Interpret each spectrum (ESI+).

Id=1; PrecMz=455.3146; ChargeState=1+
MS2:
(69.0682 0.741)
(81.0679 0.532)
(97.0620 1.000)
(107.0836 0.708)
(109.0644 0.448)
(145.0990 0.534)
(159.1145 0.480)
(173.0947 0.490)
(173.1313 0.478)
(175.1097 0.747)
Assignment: Tentative composition C27H44NaO4+. Another ion of the same compound would help confirm this. Confidence 0.65. RT = 3.6 min.
Annotated peaks: 175.1097 = C10H16NaO+; 109.0644 = C7H9O+; 97.0620 = C4H10NaO+

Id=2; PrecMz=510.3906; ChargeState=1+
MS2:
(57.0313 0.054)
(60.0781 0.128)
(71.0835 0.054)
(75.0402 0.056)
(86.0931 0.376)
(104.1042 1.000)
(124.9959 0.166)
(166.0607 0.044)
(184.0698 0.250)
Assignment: Ion formula C26H57NO6P+; adduct and structure open. This scan alone may not settle the call. Some main peaks are unassigned, so the spectrum may be mixed. RT = 3.7 min

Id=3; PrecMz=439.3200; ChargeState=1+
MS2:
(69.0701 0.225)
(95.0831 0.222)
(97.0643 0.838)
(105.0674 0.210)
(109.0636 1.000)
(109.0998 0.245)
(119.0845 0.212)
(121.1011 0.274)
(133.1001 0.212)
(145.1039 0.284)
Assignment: Tentative composition C29H43O3+. Likely class: Steroids and steroid derivatives. Confidence 0.60. RT = 3.8 min.
Annotated peaks: 133.1001 = C10H13+; 121.1011 = C9H13+; 119.0845 = C9H11+; 109.0998 = C8H13+; 109.0636 = C7H9O+; 97.0643 = C6H9O+; 69.0701 = C5H9+

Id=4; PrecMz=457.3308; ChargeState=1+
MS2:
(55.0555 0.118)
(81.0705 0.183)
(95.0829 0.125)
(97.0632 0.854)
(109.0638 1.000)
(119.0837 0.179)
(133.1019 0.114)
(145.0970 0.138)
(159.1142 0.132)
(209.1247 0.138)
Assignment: Tentative composition C29H45O4+. Likely class: Steroids and steroid derivatives. Confidence 0.84. RT = 3.8 min.
Annotated peaks: 133.1019 = C10H13+; 109.0638 = C7H9O+; 97.0632 = C6H9O+; 81.0705 = C6H9+; 55.0555 = C4H7+

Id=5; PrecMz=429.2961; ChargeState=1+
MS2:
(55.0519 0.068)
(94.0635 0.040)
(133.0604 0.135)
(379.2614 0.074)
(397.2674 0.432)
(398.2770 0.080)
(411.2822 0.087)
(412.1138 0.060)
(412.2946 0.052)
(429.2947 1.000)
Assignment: Ranked ion formulas (unconfirmed): C22H41N2O6+ (64% of fragment height). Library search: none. RT = 3.8 min

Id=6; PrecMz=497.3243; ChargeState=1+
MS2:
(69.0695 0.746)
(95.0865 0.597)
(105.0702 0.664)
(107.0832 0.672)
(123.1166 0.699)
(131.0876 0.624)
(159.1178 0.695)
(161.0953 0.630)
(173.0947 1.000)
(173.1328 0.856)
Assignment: Fragments with one fitting formula: 173.1328 C13H17+, 123.1166 C9H15+, 105.0702 C8H9+, 95.0865 C7H11+, 69.0695 C5H9+. No confident formula. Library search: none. RT = 4.0 min

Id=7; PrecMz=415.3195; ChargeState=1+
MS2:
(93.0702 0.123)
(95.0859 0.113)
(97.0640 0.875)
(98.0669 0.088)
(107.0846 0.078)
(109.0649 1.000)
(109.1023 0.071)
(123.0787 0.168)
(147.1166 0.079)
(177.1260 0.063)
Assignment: [M+H]+ of C27H42O3; a weak lead is Delta4-dafachronate, CC(CCCC(C)C1CCC2C3CCC4=CC(=O)CCC4(C)C3CCC12C)C(=O)O or something close to it. Confidence 0.50. RT = 4.1 min.
Annotated peaks: 177.1260 = C12H17O+; 147.1166 = C11H15+; 109.1023 = C8H13+; 109.0649 = C7H9O+; 107.0846 = C8H11+; 97.0640 = C6H9O+; 95.0859 = C7H11+; 93.0702 = C7H9+
Structure candidates for C27H42O3 [M+H]+, most likely first: Delta4-dafachronate, CC(CCCC(C)C1CCC2C3CCC4=CC(=O)CCC4(C)C3CCC12C)C(=O)O: 35%; CC(C)CCCC(C(=O)O)C1CCC2C3CCC4=CC(=O)CCC4(C)C3CCC12C (in silico): 5%; something else: 60%

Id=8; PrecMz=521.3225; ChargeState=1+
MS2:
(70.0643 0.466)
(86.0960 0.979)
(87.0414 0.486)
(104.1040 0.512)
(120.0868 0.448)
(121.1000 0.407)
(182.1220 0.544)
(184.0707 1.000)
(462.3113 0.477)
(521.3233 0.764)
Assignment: Fragments with one fitting formula: 86.0960 C5H12N+, 70.0643 C4H8N+. Possible markers: 70.0643 (proline immonium). No confident formula. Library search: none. RT = 4.1 min

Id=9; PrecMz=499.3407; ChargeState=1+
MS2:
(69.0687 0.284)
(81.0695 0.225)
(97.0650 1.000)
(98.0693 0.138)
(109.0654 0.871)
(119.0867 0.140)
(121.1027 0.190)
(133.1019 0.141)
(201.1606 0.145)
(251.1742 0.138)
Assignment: Tentative composition C31H47O5+. Confidence 0.63. RT = 4.1 min.
Annotated peaks: 133.1019 = C10H13+; 119.0867 = C9H11+; 109.0654 = C7H9O+; 97.0650 = C6H9O+; 81.0695 = C6H9+; 69.0687 = C5H9+

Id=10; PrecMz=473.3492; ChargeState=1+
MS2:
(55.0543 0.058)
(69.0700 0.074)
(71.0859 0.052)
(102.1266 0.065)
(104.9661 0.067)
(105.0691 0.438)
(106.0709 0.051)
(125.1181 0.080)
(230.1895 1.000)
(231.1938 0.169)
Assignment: Fragments with one fitting formula: 102.1266 C6H16N+, 71.0859 C5H11+, 69.0700 C5H9+, 55.0543 C4H7+. No confident formula. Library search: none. RT = 4.4 min

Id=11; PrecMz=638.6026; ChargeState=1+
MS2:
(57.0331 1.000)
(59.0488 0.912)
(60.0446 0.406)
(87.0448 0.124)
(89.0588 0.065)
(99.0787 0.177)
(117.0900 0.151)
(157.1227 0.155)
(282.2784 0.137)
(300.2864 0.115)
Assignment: Fragments with one fitting formula: 89.0588 C4H9O2+, 87.0448 C4H7O2+, 60.0446 C2H6NO+, 59.0488 C3H7O+, 57.0331 C3H5O+. Ranked ion formulas (unconfirmed): C40H80NO4+ (77% of fragment height). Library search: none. RT = 4.7 min

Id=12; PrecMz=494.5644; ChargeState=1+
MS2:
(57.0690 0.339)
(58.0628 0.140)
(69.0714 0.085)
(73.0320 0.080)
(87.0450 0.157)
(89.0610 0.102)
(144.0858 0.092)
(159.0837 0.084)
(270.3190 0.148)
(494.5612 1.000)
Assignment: Tentative composition C34H72N+. RT = 6.0 min

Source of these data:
Species named by the depositors: Marine sponges, algae and tunicates
Study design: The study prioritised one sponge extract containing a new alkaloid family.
Sample metadata: extract: n-BuOH partition of EtOH extract; method: UPLC-QTOF MS/MS, Agilent 6545; material: marine sponge n-BuOH extract
Study: Marine Specimens Lab
